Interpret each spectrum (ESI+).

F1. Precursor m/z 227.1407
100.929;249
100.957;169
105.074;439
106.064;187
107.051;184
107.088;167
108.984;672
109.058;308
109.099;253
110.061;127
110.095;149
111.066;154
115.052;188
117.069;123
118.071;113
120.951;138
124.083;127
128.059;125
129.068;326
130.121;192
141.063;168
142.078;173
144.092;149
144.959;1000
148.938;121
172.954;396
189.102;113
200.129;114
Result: Precursor loses HCN to 200.129. It comes off at 1359 s.

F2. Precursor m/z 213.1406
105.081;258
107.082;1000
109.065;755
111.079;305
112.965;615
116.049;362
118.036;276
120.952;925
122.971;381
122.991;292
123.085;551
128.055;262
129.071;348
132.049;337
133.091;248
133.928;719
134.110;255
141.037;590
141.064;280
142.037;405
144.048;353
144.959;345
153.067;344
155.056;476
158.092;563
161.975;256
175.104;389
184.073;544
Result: Unassigned. It comes off at 1228 s.

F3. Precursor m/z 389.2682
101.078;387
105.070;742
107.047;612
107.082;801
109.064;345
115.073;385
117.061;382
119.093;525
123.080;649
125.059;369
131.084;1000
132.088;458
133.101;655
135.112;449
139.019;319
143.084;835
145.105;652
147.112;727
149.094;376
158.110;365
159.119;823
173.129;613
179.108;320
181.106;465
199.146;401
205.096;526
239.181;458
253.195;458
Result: Ion C24H37O4+, likely [M+H]+ of C24H36O4; structure open. Much of the strong signal is not assigned to this ion. It comes off at 1287 s.

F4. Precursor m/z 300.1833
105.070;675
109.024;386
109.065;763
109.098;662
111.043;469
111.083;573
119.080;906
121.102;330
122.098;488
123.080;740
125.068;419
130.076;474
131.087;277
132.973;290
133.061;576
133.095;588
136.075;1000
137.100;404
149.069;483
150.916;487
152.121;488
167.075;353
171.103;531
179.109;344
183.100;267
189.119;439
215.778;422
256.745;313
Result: Fragments with one fitting formula: 171.103 C9H15O3+, 105.070 C8H9+. It comes off at 1213 s.

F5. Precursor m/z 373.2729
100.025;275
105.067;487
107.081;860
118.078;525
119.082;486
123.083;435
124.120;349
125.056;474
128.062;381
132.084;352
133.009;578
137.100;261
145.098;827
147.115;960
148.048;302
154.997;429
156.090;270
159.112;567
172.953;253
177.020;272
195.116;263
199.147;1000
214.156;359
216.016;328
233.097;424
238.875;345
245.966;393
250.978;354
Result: Fragments with one fitting formula: 107.081 C3H11N2O2+. It comes off at 1278 s.

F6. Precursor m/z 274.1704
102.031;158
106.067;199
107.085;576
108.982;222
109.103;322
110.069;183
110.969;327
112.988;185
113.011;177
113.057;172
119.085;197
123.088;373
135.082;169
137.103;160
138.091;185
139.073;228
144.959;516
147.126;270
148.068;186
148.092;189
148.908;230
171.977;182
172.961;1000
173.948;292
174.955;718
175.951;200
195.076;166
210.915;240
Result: Unassigned. It comes off at 1295 s.

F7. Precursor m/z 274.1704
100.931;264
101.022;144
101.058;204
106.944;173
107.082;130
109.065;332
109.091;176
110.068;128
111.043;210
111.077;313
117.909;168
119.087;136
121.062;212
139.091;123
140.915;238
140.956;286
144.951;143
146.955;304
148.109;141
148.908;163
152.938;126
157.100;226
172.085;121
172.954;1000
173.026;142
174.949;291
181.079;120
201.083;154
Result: Fragments with one fitting formula: 109.065 C7H9O+. It comes off at 1321 s.

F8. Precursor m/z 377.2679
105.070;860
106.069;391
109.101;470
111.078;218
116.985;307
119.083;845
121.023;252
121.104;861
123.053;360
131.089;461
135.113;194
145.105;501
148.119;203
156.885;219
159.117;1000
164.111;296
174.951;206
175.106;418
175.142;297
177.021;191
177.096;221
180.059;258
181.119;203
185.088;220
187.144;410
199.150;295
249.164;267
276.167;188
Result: The ion is C23H37O4+. Much of the strong signal is not assigned to this ion. It comes off at 1350 s.

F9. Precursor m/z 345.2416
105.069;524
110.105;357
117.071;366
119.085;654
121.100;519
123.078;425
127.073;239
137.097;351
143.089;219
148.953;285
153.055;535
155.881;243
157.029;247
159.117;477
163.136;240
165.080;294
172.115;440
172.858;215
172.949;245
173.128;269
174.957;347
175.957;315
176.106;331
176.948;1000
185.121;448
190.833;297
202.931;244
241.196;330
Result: Fragments with one fitting formula: 159.117 C12H15+. It comes off at 1257 s.

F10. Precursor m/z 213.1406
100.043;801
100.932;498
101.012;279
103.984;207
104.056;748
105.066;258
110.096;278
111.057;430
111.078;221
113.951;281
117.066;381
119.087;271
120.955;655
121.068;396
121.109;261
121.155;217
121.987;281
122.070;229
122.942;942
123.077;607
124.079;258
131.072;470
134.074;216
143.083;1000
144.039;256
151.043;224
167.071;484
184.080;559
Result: Fragments with one fitting formula: 110.096 C7H12N+. It comes off at 1378 s.

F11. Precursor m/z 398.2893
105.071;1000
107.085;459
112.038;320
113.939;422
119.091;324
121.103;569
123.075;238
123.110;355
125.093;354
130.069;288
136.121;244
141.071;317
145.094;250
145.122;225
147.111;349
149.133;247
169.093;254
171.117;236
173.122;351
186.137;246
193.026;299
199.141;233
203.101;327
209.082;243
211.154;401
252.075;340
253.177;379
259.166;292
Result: Fragments with one fitting formula: 171.117 C13H15+, 149.133 C11H17+, 141.071 C11H9+. It comes off at 1251 s.

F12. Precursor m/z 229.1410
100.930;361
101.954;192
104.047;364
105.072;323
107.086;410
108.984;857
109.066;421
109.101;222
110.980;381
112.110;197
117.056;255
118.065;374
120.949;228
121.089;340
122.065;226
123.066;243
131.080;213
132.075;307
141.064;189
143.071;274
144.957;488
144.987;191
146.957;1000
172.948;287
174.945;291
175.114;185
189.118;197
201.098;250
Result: Fragments with one fitting formula: 118.065 C8H8N+. It comes off at 1309 s.

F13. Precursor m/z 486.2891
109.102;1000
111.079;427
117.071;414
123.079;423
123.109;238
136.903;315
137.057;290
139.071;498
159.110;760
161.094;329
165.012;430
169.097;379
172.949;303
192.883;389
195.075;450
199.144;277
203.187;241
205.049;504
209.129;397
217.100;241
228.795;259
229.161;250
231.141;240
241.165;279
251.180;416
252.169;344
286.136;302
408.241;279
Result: Precursor loses C6H6 to 408.241. It comes off at 1349 s.

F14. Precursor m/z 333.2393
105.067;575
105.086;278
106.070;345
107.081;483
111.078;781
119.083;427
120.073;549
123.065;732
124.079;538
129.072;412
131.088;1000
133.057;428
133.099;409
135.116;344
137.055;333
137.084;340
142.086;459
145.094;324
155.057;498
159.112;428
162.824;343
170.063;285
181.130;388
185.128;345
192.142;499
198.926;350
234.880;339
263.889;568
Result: Fragments with one fitting formula: 107.081 C3H11N2O2+. It comes off at 1252 s.

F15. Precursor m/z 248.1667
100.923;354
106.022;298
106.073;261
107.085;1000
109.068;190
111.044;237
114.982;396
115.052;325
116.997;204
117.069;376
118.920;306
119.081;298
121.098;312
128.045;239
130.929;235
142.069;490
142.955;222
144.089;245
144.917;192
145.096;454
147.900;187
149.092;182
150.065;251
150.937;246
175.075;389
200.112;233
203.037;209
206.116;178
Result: Fragments with one fitting formula: 111.044 C6H7O2+. It comes off at 1337 s.

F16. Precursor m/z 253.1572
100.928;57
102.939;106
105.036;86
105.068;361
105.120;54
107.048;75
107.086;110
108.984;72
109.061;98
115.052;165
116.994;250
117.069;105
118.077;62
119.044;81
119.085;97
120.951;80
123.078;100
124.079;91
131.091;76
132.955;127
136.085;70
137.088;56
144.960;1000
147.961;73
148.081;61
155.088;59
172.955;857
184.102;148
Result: Fragments with one fitting formula: 119.085 C9H11+, 107.086 C8H11+. It comes off at 1383 s.

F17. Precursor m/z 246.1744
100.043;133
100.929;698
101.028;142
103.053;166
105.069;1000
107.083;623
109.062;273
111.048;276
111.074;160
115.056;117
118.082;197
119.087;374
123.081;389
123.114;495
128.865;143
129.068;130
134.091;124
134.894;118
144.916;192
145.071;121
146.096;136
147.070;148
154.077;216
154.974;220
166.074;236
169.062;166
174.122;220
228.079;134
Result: No confident match or formula. It comes off at 1214 s.

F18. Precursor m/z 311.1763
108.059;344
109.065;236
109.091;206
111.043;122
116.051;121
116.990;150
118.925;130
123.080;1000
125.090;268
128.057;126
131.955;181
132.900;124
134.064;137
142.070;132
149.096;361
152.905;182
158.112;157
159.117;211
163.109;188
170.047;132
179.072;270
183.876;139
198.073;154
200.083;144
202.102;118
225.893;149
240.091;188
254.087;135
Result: Tentative composition C19H23N2O2+. It comes off at 1243 s.

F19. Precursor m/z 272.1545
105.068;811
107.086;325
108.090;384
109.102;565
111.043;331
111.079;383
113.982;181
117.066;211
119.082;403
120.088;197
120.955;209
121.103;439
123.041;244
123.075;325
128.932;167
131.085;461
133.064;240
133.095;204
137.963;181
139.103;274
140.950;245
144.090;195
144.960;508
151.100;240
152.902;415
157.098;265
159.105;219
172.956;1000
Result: Fragments with one fitting formula: 109.102 C8H13+, 107.086 C8H11+. It comes off at 1365 s.

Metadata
Listed for the study as a whole: rat, mouse
Instrument: 6530 QTOF/MS
Preparation in this study: Plasma samples from orally dosed animals analysed by LC-MS/MS on an Agilent 6530 QTOF.
This injection: time: 1 h; material: plasma
Project: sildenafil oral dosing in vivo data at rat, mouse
